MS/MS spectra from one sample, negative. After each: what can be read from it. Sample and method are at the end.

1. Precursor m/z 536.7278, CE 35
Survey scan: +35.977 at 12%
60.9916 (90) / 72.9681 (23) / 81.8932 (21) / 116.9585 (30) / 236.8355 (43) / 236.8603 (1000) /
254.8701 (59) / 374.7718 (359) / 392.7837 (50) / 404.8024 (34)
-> Likely inorganic or metal-containing ion. Estimated probability 0.80. Retention time: 1169 s.

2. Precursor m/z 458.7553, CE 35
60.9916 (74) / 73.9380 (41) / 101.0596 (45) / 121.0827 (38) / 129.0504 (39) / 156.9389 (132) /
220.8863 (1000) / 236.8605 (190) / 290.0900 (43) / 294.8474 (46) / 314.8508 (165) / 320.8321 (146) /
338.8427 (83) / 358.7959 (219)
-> Likely inorganic or metal-containing ion. Estimated probability 0.80. Retention time: 1179 s.

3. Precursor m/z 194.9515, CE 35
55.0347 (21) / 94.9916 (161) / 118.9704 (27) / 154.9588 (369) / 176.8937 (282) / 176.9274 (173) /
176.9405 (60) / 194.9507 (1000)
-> Likely inorganic or metal-containing ion. Estimated probability 0.80. The spectrum may be mixed. Retention time: 1214 s.

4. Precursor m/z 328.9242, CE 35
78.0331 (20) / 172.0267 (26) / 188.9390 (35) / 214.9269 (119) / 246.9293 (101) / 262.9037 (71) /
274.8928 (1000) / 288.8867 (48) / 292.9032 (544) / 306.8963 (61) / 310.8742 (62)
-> Likely inorganic or metal-containing ion. Estimated probability 0.80. Retention time: 1214 s.

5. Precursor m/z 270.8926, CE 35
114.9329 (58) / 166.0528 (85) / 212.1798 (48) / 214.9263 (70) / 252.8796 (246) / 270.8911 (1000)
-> Likely inorganic or metal-containing ion. Estimated probability 0.65. Retention time: 1204 s.

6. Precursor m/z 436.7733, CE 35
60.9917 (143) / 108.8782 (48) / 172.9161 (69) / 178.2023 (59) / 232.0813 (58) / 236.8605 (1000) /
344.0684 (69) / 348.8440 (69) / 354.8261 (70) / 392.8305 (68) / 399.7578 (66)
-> Likely inorganic or metal-containing ion. This scan alone may not settle the call. Estimated probability 0.78. Retention time: 1193 s.

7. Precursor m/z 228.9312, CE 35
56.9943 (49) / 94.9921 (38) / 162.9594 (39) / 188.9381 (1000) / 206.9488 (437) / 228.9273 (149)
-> Likely inorganic or metal-containing ion. Estimated probability 0.80. Retention time: 1218 s.

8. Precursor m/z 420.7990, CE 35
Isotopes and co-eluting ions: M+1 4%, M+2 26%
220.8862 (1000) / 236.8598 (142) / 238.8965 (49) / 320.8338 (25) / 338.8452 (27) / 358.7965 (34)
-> Likely inorganic or metal-containing ion. Estimated probability 0.80. Retention time: 1179 s.

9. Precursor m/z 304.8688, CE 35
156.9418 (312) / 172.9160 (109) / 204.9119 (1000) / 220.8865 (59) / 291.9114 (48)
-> Likely inorganic or metal-containing ion. Estimated probability 0.80. Retention time: 1207 s.

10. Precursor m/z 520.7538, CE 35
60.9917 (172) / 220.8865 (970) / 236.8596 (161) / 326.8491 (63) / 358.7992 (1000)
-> Likely inorganic or metal-containing ion. Estimated probability 0.80. Retention time: 1169 s.

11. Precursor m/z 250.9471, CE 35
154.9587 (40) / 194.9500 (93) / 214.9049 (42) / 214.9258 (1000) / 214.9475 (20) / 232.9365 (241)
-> Likely inorganic or metal-containing ion. Estimated probability 0.80. Retention time: 1204 s.

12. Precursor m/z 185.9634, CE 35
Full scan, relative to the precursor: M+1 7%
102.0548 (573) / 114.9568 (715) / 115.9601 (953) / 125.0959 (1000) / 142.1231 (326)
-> Likely inorganic or metal-containing ion. This scan alone may not settle the call. Estimated probability 0.78. Retention time: 1200 s.

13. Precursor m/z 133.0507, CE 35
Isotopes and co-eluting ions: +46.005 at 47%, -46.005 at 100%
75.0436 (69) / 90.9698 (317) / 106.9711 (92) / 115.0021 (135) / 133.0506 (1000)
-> Best ion formula, uncertain: C5H9O4-. Retention time: 1176 s.

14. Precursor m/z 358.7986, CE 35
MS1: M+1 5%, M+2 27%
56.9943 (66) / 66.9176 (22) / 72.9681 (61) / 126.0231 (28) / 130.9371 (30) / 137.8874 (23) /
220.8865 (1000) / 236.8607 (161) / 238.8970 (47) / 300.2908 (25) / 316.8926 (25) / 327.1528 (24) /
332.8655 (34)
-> Likely inorganic or metal-containing ion. Estimated probability 0.80. Retention time: 1190 s.

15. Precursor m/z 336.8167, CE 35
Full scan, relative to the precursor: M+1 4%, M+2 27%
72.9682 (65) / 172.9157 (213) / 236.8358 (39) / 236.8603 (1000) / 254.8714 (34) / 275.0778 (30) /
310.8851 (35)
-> Likely inorganic or metal-containing ion. Estimated probability 0.80. Retention time: 1189 s.

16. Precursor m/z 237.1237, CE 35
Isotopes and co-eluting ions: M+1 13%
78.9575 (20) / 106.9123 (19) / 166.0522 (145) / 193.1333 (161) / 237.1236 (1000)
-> Best ion formula, uncertain: C12H17N2O3-. This scan alone may not settle the call. Retention time: 1211 s.

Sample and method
Sample origin: Mus musculus
Instrument: Thermo Q Exactive Orbitrap
Preparation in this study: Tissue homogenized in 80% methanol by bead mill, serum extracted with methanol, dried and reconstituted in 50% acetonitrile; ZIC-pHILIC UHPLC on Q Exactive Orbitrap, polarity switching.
Sample: time: embryonic day 15; genotype: wild type dam; material: fetal brain; health: normal pregnancy (euglycemic); treatment: 13C-glucose infusion of dam for 3 hours
Title: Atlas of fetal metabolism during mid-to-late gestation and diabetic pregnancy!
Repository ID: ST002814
